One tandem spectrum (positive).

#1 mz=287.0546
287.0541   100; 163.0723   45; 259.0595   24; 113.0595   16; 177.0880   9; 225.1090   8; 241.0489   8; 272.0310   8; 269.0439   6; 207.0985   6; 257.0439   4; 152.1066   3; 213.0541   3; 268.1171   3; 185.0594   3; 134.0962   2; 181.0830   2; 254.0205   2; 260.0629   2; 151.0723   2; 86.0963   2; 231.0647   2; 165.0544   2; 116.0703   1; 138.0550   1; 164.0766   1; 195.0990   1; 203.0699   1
Best ion formula, uncertain: C15H11O6+. RT 3.8 min.

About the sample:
Species: Alternaria
Instrument: Q Exactive
Preparation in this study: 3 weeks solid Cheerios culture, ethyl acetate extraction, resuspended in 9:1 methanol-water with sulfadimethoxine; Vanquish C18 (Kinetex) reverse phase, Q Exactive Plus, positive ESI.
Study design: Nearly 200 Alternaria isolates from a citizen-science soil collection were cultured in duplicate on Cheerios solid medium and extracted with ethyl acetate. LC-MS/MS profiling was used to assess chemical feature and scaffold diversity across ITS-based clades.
Material: fungal culture extract
Method: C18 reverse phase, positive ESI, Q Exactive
Time: 3 weeks
Extract: ethyl acetate
Study: Chemical and Genetic Fungal Diversity
